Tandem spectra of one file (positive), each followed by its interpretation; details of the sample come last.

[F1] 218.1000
mz[123.0789]=4
mz[125.0582]=2
mz[126.0534]=5 (C6H8NO2+)
mz[127.0738]=4
mz[137.0943]=3
mz[140.0688]=1
mz[140.1053]=6 (C8H14NO+)
mz[141.0893]=3
mz[144.0637]=100 (C6H10NO3+)
mz[145.0819]=2
mz[147.0786]=1
mz[154.0480]=5 (C7H8NO3+)
mz[155.1047]=6
mz[158.0791]=22 (C7H12NO3+)
mz[158.1155]=4
mz[159.0632]=3
mz[165.0889]=10
mz[172.1310]=8
mz[176.0895]=10 (C7H14NO4+)
mz[183.0993]=38
mz[186.0737]=5 (C8H12NO4+)
mz[186.1100]=1
mz[190.0837]=1
mz[200.0679]=2
mz[200.0889]=1
mz[200.1042]=1
mz[200.1251]=1
mz[218.0988]=2 (C9H16NO5+ precursor)
Assignment: [M+H]+ of C9H15NO5; a weak lead is 2-(butanoylamino)pentanedioic acid, CCCC(=O)NC(CCC(=O)O)C(=O)O or something close to it. Likely class: Carboxylic acids and derivatives. Eluted at 154 s.
Structure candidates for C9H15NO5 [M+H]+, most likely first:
  dimethyl (2S)-2-acetamidopentanedioate, COC(=O)CCC(NC(C)=O)C(=O)OC: 30%
  2-(butanoylamino)pentanedioic acid, CCCC(=O)NC(CCC(=O)O)C(=O)O: 16%
  something else: 54%

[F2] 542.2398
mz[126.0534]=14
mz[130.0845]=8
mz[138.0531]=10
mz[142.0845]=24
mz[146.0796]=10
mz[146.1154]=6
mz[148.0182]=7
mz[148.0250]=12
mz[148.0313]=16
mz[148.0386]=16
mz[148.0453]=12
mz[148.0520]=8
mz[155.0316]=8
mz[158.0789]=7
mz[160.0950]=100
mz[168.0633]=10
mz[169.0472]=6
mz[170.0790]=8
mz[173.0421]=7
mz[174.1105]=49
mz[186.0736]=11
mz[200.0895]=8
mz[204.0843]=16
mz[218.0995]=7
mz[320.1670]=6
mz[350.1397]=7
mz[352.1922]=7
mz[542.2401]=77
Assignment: By mass alone: 174.1105 C8H16NO3+, 170.0790 C8H12NO3+, 168.0633 C8H10NO3+, 160.0950 C7H14NO3+, 158.0789 C7H12NO3+, 146.1154 C7H16NO2+, 146.0796 C6H12NO3+, 142.0845 C7H12NO2+, 138.0531 C7H8NO2+, 130.0845 C6H12NO2+, 126.0534 C6H8NO2+. No confident formula. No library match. Eluted at 128 s.

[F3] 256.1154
mz[124.0742]=4 (C7H10NO+)
mz[128.0691]=10 (C6H10NO2+)
mz[133.0844]=9 (C6H13O3+)
mz[136.0740]=4 (C8H10NO+)
mz[148.0303]=4
mz[148.0376]=6
mz[164.0685]=5 (C9H10NO2+)
mz[164.1050]=9 (C10H14NO+)
mz[168.1363]=17 (C10H18NO+)
mz[172.9875]=12
mz[178.0844]=6 (C10H12NO2+)
mz[178.1206]=4 (C11H16NO+)
mz[182.1154]=16 (C10H16NO2+)
mz[185.1626]=14
mz[196.0944]=8 (C10H14NO3+)
mz[196.1308]=9
mz[206.1147]=5
mz[210.1101]=4 (C11H16NO3+)
mz[210.1466]=5
mz[212.1042]=6
mz[215.0340]=4
mz[215.0869]=5
mz[224.0886]=4 (C11H14NO4+)
mz[224.1257]=5
mz[238.1046]=6 (C12H16NO4+)
mz[238.1410]=10
mz[239.1464]=11
mz[256.1146]=100 (C12H18NO5+ precursor)
Assignment: Tentative composition C12H18NO5+. Eluted at 123 s.

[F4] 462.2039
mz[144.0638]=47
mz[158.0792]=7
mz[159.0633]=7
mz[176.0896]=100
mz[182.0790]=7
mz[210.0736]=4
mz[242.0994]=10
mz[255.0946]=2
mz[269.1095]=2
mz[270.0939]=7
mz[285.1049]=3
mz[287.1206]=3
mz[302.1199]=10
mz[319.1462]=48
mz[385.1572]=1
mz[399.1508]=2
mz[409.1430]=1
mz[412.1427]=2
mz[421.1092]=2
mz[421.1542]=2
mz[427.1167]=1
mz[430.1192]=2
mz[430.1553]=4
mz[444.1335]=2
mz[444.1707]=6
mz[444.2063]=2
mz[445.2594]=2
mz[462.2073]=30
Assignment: Ranked ion formulas (unconfirmed): C19H32N3O10+ 0.54. Top candidate: [M+H]+ of C19H31N3O10. Under C19H32N3O10+: main product ions: 319.1462 C13H23N2O7+, 302.1199 C13H20NO7+, 270.0939 C12H16NO6+, 242.0994 C11H16NO5+, 182.0790 C9H12NO3+, 176.0896 C7H14NO4+, 159.0633 C7H11O4+, 158.0792 C7H12NO3+, 144.0638 C6H10NO3+. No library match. Eluted at 166 s.

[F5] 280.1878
mz[138.1262]=4 (C9H16N+)
mz[149.0215]=2 (C8H5O3+)
mz[150.0249]=1
mz[164.1409]=1 (C11H18N+)
mz[174.0887]=1
mz[176.1046]=1 (C11H14NO+)
mz[178.0839]=1 (C10H12NO2+)
mz[188.1040]=1
mz[192.0999]=1 (C11H14NO2+)
mz[194.1151]=2 (C11H16NO2+)
mz[196.1308]=4 (C11H18NO2+)
mz[202.0839]=1
mz[206.1151]=1 (C12H16NO2+)
mz[216.0524]=2
mz[220.0945]=2
mz[220.1306]=2 (C13H18NO2+)
mz[224.1252]=2 (C12H18NO3+)
mz[234.1098]=1
mz[234.1453]=1 (C14H20NO2+)
mz[236.1609]=1 (C14H22NO2+)
mz[248.0881]=2
mz[248.1247]=2
mz[262.1039]=4
mz[262.1233]=1
mz[262.1395]=3
mz[262.1767]=3 (C16H24NO2+)
mz[263.1358]=1
mz[280.1871]=100 (C16H26NO3+ precursor)
Assignment: Tentative composition C16H26NO3+. Eluted at 135 s.

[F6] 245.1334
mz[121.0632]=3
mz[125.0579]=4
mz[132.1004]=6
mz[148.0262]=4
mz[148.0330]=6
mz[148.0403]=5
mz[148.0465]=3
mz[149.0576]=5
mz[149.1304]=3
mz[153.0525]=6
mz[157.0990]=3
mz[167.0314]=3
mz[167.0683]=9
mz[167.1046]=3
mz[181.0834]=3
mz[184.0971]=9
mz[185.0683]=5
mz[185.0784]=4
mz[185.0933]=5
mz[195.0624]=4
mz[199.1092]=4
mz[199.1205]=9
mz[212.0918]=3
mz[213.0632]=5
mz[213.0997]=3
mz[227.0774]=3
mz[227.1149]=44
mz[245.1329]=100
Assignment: By mass alone: 157.0990 C12H13+. No confident formula. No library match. Eluted at 169 s.

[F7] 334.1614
mz[148.0375]=2 (C8H6NO2+)
mz[162.1257]=4 (C11H16N+)
mz[202.1204]=3 (C13H16NO+)
mz[202.1569]=2 (C14H20N+)
mz[216.0996]=1 (C13H14NO2+)
mz[230.1511]=22 (C15H20NO+)
mz[234.1461]=1 (C14H20NO2+)
mz[235.1537]=1
mz[240.1354]=3 (C16H18NO+)
mz[256.0919]=2
mz[256.1298]=3 (C16H18NO2+)
mz[258.1455]=13 (C16H20NO2+)
mz[272.1612]=3 (C17H22NO2+)
mz[274.1031]=5
mz[274.1406]=2 (C16H20NO3+)
mz[288.1200]=2 (C16H18NO4+)
mz[290.1710]=4 (C17H24NO3+)
mz[293.1460]=5
mz[299.1089]=2
mz[302.0986]=2
mz[302.1166]=1
mz[302.1360]=4 (C17H20NO4+)
mz[302.1716]=1
mz[316.1124]=4
mz[316.1493]=5
mz[316.1873]=3
mz[317.1468]=1
mz[334.1610]=100 (C18H24NO5+ precursor)
Assignment: Ion C18H24NO5+, likely [M+H]+ of C18H23NO5; structure open. Eluted at 167 s.

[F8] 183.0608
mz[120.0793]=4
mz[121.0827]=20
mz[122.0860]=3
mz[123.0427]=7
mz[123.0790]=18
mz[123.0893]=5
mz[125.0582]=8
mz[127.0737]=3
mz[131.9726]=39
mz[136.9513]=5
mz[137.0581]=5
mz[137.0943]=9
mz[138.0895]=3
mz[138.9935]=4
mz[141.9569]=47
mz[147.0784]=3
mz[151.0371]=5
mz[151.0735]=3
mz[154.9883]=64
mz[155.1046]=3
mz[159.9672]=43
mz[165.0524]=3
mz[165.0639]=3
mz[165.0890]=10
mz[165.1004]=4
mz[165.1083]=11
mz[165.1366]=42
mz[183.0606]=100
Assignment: No confident formula. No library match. Eluted at 150 s.

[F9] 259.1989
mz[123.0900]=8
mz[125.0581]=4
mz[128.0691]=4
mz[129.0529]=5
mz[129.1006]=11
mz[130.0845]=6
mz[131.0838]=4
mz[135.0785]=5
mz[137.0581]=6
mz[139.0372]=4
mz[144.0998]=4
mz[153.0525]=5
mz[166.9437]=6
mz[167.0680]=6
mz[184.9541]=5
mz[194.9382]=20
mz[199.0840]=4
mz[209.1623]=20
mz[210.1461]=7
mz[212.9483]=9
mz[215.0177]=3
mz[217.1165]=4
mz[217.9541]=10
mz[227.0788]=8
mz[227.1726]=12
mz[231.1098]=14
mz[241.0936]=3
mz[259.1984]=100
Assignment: Tentative composition C13H27N2O3+. The call may need more than this one scan. Eluted at 151 s.

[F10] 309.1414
mz[136.0741]=3 (C8H10NO+)
mz[146.0795]=4 (C6H12NO3+)
mz[148.0320]=2
mz[148.0393]=2
mz[152.0687]=2 (C8H10NO2+)
mz[205.1305]=3 (C12H17N2O+)
mz[218.0786]=3 (C12H12NO3+)
mz[219.1101]=2 (C12H15N2O2+)
mz[220.0948]=3 (C12H14NO3+)
mz[226.9976]=3
mz[231.1102]=10 (C13H15N2O2+)
mz[245.0079]=2
mz[245.1256]=2 (C14H17N2O2+)
mz[246.1101]=3 (C14H16NO3+)
mz[247.1407]=3 (C14H19N2O2+)
mz[248.0887]=2 (C13H14NO4+)
mz[249.1201]=4 (C13H17N2O3+)
mz[259.1046]=10 (C14H15N2O3+)
mz[263.1356]=4 (C14H19N2O3+)
mz[264.1197]=2 (C14H18NO4+)
mz[265.1510]=3 (C14H21N2O3+)
mz[273.1212]=3 (C15H17N2O3+)
mz[277.0785]=4
mz[277.1147]=8 (C14H17N2O4+)
mz[291.0939]=11
mz[291.1306]=25 (C15H19N2O4+)
mz[292.1137]=5 (C15H18NO5+)
mz[309.1402]=100 (C15H21N2O5+ precursor)
Assignment: Ion C15H21N2O5+, likely [M+H]+ of C15H20N2O5; structure open. Eluted at 122 s.

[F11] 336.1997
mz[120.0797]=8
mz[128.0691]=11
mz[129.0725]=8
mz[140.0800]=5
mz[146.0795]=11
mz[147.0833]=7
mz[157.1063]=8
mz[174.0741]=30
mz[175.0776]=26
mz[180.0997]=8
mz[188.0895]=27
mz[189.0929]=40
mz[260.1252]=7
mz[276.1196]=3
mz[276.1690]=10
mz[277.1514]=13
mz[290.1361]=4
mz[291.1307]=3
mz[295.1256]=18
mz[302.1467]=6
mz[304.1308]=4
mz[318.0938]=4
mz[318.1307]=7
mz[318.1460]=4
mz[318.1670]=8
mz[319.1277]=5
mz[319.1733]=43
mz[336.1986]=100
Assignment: Losses from the precursor: NH3 to 319.1733. By mass alone: 174.0741 C7H12NO4+, 157.1063 C6H13N4O+, 146.0795 C6H12NO3+, 140.0800 C6H10N3O+, 128.0691 C6H10NO2+, 120.0797 C8H10N+. Commonly read as 120.0797 (phenylalanine immonium), though other structures fit. No confident formula. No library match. Eluted at 139 s.

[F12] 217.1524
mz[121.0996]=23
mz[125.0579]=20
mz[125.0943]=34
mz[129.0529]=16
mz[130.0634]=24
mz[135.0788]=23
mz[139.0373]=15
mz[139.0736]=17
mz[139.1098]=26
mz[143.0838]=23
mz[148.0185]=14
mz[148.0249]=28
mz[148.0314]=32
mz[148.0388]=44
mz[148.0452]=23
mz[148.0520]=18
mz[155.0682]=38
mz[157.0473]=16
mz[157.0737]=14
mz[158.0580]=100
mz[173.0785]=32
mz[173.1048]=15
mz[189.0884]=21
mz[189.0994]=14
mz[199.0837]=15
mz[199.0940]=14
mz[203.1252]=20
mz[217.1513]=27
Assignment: By mass alone: 139.1098 C9H15O+, 129.0529 C6H9O3+, 125.0943 C8H13O+. No confident formula. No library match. Eluted at 134 s.

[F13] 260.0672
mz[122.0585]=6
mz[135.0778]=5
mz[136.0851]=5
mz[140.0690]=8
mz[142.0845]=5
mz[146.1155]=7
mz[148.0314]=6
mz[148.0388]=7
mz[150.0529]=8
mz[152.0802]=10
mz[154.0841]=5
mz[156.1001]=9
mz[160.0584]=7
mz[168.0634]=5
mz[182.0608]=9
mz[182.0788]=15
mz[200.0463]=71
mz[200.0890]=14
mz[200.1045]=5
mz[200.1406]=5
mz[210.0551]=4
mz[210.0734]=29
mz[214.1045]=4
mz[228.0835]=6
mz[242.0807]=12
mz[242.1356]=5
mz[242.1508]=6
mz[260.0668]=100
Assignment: Losses from the precursor: C2H4O2 to 200.0463. By mass alone: 168.0634 C8H10NO3+, 160.0584 C6H10NO4+, 156.1001 C8H14NO2+, 154.0841 C8H12NO2+, 152.0802 C7H10N3O+, 142.0845 C7H12NO2+, 140.0690 C7H10NO2+, 136.0851 C7H10N3+, 122.0585 C7H8NO+. No confident formula. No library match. Eluted at 173 s.

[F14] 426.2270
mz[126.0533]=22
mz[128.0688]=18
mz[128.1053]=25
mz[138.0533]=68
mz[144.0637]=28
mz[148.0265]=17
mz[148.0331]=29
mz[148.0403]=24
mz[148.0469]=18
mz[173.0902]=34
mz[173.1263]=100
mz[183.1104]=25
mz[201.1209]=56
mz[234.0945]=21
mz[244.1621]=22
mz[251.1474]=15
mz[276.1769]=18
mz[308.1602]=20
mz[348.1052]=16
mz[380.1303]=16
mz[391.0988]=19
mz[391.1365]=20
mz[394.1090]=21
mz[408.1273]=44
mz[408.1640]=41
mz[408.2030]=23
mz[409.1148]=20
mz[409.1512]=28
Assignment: By mass alone: 173.1263 C8H17N2O2+, 173.0902 C7H13N2O3+, 144.0637 C6H10NO3+, 138.0533 C7H8NO2+, 128.1053 C7H14NO+, 128.0688 C6H10NO2+, 126.0533 C6H8NO2+. No confident formula. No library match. Eluted at 140 s.

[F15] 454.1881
mz[126.0535]=73 (C6H8NO2+)
mz[127.0374]=16 (C6H7O3+)
mz[128.0690]=19 (C6H10NO2+)
mz[132.0638]=11 (C5H10NO3+)
mz[138.0534]=22 (C7H8NO2+)
mz[144.0637]=23 (C6H10NO3+)
mz[146.0792]=16 (C6H12NO3+)
mz[148.0251]=13
mz[148.0318]=16
mz[148.0389]=17
mz[148.0453]=13
mz[155.0320]=14 (C7H7O4+)
mz[168.0635]=22 (C8H10NO3+)
mz[169.0473]=17 (C8H9O4+)
mz[182.0789]=13 (C9H12NO3+)
mz[186.0738]=26 (C8H12NO4+)
mz[187.0576]=28 (C8H11O5+)
mz[204.0842]=58 (C8H14NO5+)
mz[234.0942]=14 (C9H16NO6+)
mz[244.1151]=38 (C11H18NO5+)
mz[262.1254]=46 (C11H20NO6+)
mz[276.1045]=11 (C11H18NO7+)
mz[294.1147]=100 (C11H20NO8+)
mz[419.1340]=12
mz[422.1082]=11
mz[436.1230]=14
mz[436.1629]=30
mz[437.1489]=12
Assignment: Tentative composition C18H32NO12+. Likely class: Organooxygen compounds. Eluted at 127 s.

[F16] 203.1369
mz[121.0633]=6 (C8H9O+)
mz[125.0220]=4
mz[125.0581]=8 (C7H9O2+)
mz[125.0945]=35 (C8H13O+)
mz[129.0680]=5
mz[132.1003]=100 (C6H14NO2+)
mz[133.0995]=5
mz[142.0760]=4
mz[142.0846]=5 (C7H12NO2+)
mz[143.0321]=6
mz[148.0178]=5
mz[148.0243]=7
mz[148.0306]=11
mz[148.0378]=14
mz[148.0444]=9
mz[148.0512]=8
mz[149.0577]=4
mz[153.0889]=4
mz[156.9555]=5
mz[157.0735]=5
mz[157.0989]=8
mz[157.1319]=19 (C8H17N2O+)
mz[157.1386]=4
mz[175.0841]=8
mz[185.0683]=7
mz[185.0781]=7
mz[185.1051]=6
mz[203.1366]=23 (C9H19N2O3+ precursor)
Assignment: Ion C9H19N2O3+, likely [M+H]+ of C9H18N2O3; structure open. Likely class: Carboxylic acids and derivatives. Eluted at 109 s.

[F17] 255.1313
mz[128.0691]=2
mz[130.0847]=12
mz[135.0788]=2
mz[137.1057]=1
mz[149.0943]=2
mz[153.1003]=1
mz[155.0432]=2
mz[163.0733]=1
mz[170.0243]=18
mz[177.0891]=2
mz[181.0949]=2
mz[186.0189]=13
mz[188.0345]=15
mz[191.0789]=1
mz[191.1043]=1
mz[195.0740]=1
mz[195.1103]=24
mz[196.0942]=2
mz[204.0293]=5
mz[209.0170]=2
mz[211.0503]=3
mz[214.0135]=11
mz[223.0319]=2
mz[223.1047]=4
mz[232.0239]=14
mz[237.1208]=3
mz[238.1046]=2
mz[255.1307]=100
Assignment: Tentative composition C12H19N2O4+. This ion alone may not settle the call. Eluted at 137 s.

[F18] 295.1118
mz[122.0698]=4 (C6H8N3+)
mz[134.0796]=21 (C5H12NO3+)
mz[136.0601]=100 (C5H6N5+)
mz[162.0390]=54 (C6H4N5O+)
mz[165.1113]=5 (C8H13N4+)
mz[189.0886]=5
mz[191.1153]=3
mz[203.0789]=4
mz[206.1154]=4
mz[207.1097]=5
mz[217.0944]=9
mz[219.1102]=6
mz[221.0886]=6
mz[231.0734]=14
mz[232.0939]=4
mz[234.1094]=3
mz[235.1053]=10
mz[235.1415]=3
mz[245.0885]=4
mz[245.1249]=7
mz[249.1205]=8
mz[250.1042]=4
mz[263.0989]=23
mz[263.1349]=8
mz[277.1154]=18
mz[277.1513]=10
mz[278.0985]=5
mz[278.1339]=4
Assignment: Ion C11H15N6O4+, likely [M+H]+ of C11H14N6O4; structure open. Eluted at 147 s.
Structure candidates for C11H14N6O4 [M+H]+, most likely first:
  NC(=O)Nc1ncnc2c1ncn2C1CC(O)C(CO)O1: 9%
  O=C(Nc1ncnc2nc[nH]c12)NC1COC(CO)C1O (in silico): 3%
  something else: 88%

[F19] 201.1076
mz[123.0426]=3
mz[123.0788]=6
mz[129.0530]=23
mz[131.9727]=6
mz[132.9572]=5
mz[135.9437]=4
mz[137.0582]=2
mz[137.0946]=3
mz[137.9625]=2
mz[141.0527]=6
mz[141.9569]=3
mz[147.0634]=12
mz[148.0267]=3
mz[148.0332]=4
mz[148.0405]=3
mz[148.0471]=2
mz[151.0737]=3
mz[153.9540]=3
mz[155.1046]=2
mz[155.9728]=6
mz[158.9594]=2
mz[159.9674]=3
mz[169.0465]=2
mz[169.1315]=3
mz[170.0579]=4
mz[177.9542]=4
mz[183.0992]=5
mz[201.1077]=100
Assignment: By mass alone: 141.0527 C7H9O3+, 129.0530 C6H9O3+. No confident formula. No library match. Eluted at 132 s.

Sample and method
Listed for the study as a whole: Synechococcus, environmental samples
Acquired on: Orbitrap Fusion
Preparation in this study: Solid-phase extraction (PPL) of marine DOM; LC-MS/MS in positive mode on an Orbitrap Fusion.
This injection: method: positive mode MS2, Orbitrap Fusion; material: algal extract diluted in marine DOM
Study: DOM Interlab-LCMS 2021 - lab20
Keywords: DOM, Inter-Lab study
